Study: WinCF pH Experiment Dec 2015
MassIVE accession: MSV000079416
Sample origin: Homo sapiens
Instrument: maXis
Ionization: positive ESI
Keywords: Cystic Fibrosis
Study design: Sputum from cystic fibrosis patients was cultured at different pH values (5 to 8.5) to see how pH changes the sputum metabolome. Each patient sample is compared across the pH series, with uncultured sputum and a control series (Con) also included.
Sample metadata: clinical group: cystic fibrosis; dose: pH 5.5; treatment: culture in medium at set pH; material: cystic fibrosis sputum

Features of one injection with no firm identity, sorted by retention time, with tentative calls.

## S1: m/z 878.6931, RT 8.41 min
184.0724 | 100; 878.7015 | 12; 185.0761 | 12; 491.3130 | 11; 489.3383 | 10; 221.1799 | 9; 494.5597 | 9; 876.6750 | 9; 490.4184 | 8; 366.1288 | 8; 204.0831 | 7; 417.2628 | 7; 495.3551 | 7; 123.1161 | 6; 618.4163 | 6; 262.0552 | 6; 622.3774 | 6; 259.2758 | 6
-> Fragments: 495.3551 C29H52O4P+, 491.3130 C25H48O7P+, 123.1161 C9H15+. Probably PC O-44:5, C52H96NO7P, as [M+H]+. Confidence 0.75.

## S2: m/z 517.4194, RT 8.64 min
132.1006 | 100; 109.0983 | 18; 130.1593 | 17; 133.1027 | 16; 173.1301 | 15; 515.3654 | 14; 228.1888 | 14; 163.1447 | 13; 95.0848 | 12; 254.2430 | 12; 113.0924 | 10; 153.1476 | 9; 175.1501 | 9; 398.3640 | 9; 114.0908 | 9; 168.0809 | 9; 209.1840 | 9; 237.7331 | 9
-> Fragments with one fitting formula: 130.1593 C8H20N+, 95.0848 C7H11+.

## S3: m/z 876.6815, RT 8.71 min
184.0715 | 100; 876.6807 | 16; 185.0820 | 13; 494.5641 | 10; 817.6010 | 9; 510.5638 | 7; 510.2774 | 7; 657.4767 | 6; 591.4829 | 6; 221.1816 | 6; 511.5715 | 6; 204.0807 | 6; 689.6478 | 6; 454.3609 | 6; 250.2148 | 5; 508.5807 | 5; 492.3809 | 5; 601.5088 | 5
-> Fragments: 494.5641 C34H72N+, 250.2148 C16H28NO+, 204.0807 C15H10N+. A weak lead: PC O-44:6, C52H94NO7P, [M+H]+. Confidence 0.65.
